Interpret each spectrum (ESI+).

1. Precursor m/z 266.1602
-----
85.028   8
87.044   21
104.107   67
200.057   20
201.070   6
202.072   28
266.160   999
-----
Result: Likely formula C11H24NO6 ([M]+, ion C11H24NO6+). Confidence 0.90. Retention 8.0 min. CE 30.
Fragment ions: 85.028 = C4H5O2+; 87.044 = C4H7O2+; 104.107 = C5H14NO+; 266.160 = precursor
Possible structures for C11H24NO6 [M]+ (probability): C[N+](C)(C)CCOC1OC(CO)C(O)C(O)C1O: 0.43; C[N+](C)(C)CCOCC1OC(O)C(O)C(O)C1O: 0.30; not listed: 0.27

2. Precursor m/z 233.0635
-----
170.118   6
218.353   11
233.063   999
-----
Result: Ion formula probably C7H14NaO7+. Another ion of the same compound would help confirm this. Retention 8.0 min. CE 30.

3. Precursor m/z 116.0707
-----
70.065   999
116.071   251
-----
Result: Ion formula C5H10NO2+; adduct and structure open. Likely class: Carboxylic acids and derivatives. Possibly formed in the source. Confidence 1.00. Retention 8.0 min. CE 30.
Fragment ions: 70.065 = C4H8N+; 116.071 = precursor

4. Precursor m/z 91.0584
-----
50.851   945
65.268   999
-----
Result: Ion formula probably C3H8NO2+. What was isolated is the M+1 isotope of that ion. Retention 8.0 min. CE 30.

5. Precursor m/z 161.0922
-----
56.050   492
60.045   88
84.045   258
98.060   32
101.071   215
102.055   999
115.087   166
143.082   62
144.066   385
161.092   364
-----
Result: Tentatively 4-Acetamido-2-aminobutanoic acid, CC(=O)NCCC(N)C(=O)O (C6H12N2O3, [M+H]+). Likely class: Carboxylic acids and derivatives. Confidence 0.63. Retention 8.0 min. CE 30.
Fragment ions: 56.050 = C3H6N+; 60.045 = C2H6NO+; 84.045 = C4H6NO+; 101.071 = C4H9N2O+; 102.055 = C4H8NO2+; 115.087 = C5H11N2O+; 143.082 = C6H11N2O2+; 144.066 = C6H10NO3+; 161.092 = precursor
Possible structures for C6H12N2O3 [M+H]+ (probability): 4-Acetamido-2-aminobutanoic acid, CC(=O)NCCC(N)C(=O)O: 0.63; 2-acetamido-4-aminobutanoic acid, CC(=O)NC(CCN)C(=O)O: 0.08; not listed: 0.29

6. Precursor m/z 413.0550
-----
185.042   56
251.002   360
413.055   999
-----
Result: Tentatively OCC1OC(SSC2OC(CO)C(O)C(O)C2O)C(O)C(O)C1O (C12H22O10S2, [M+Na]+). Confidence 0.51. Retention 8.0 min. CE 30.
Fragment ions: 251.002 = C6H12NaO5S2+; 413.055 = precursor
Possible structures for C12H22O10S2 [M+Na]+ (probability): OCC1OC(SSC2OC(CO)C(O)C(O)C2O)C(O)C(O)C1O: 0.51; OCC(O)C1OC(SSC2OC(C(O)CO)C(O)C2O)C(O)C1O: 0.09; not listed: 0.40

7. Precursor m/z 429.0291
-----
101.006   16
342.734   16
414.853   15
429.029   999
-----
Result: Ion formula C12H22KO10S2+; adduct and structure open. Another ion of the same compound would help confirm this. Retention 8.0 min. CE 30.

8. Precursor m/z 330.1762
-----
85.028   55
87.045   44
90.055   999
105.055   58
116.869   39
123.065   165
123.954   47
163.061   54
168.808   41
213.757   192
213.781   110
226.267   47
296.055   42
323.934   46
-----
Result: Candidate ion formulas, none certain: C12H28NO9+, score 0.73. If C12H28NO9+: fragment formulas: 163.061 C6H11O5+, 123.065 C4H11O4+, 105.055 C4H9O3+, 87.045 C4H7O2+, 85.028 C4H5O2+. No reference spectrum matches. Retention 8.1 min. CE 30.

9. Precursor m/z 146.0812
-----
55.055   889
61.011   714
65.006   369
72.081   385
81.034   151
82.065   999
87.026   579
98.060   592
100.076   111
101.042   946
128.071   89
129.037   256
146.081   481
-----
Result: Tentatively N-Isobutyrylglycine, CC(C)C(=O)NCC(=O)O or a related isomer (C6H11NO3, [M+H]+). Confidence 0.65. The spectrum may be mixed. Retention 8.1 min. CE 30.
Fragment ions: 55.055 = C4H7+; 72.081 = C4H10N+; 81.034 = C5H5O+; 82.065 = C5H8N+; 98.060 = C5H8NO+; 100.076 = C5H10NO+; 128.071 = C6H10NO2+; 146.081 = precursor
Possible structures for C6H11NO3 [M+H]+ (probability): N-Isobutyrylglycine, CC(C)C(=O)NCC(=O)O: 0.21; O=C(O)C1CCC(O)CN1: 0.04; not listed: 0.75

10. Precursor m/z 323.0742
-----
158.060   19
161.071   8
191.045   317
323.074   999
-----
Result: Ion formula C10H20KO9+; adduct and structure open. Another ion of the same compound would help confirm this. Retention 8.1 min. CE 30.

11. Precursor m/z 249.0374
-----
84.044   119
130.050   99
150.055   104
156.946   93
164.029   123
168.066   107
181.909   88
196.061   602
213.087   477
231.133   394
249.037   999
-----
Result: Fragments with one fitting formula: 130.050 C5H8NO3+, 84.044 C4H6NO+. Possible markers: 84.044 (glutamate or glutamine fragment). No formula scored well. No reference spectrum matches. Retention 8.1 min. CE 30.

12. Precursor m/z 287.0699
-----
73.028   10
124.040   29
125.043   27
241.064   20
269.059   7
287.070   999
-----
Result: Ion formula C11H15N2O5S+; adduct and structure open. A better scan would help confirm this. Confidence 0.97. Retention 8.1 min. CE 30.
Fragment ions: 73.028 = C3H5O2+; 124.040 = C6H6NO2+; 125.043 = C7H9S+; 241.064 = C10H13N2O3S+; 269.059 = C11H13N2O4S+; 287.070 = precursor

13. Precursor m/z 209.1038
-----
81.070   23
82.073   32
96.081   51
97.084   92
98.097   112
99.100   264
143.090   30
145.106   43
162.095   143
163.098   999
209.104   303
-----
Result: Ion formula C8H18NO3S+; adduct and structure open. What was isolated is the M+1 isotope of that ion. Retention 8.1 min. CE 30.

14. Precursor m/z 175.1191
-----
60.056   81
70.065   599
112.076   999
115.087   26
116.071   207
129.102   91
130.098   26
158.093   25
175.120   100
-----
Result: Ion formula C6H15N4O2+; adduct and structure open. A better scan would help confirm this. The spectrum may be mixed. Retention 8.2 min. CE 30.

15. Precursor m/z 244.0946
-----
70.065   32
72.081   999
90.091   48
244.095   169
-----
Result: Tentatively CN(C)CCOP(=O)(O)OCC(O)CO (C7H18NO6P, [M+H]+). Likely class: Organic phosphoric acids and derivatives. Confidence 0.53. Retention 8.2 min. CE 30.
Fragment ions: 72.081 = C4H10N+; 90.091 = C4H12NO+; 244.095 = precursor
Possible structures for C7H18NO6P [M+H]+ (probability): CN(C)CCOP(=O)(O)OCC(O)CO: 0.53; not listed: 0.47

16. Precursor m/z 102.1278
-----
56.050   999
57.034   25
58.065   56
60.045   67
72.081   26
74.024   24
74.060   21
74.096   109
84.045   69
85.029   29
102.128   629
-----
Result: Likely formula C6H15N ([M+H]+, ion C6H16N+). The spectrum may be mixed. Retention 8.2 min. CE 30.

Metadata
Organism or sample type: Arabidopsis thaliana
MS platform: Thermo Q Exactive HF hybrid Orbitrap
Sample: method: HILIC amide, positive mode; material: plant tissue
Project: Arabidopsis Nit1 knockout metabolomics
Accession: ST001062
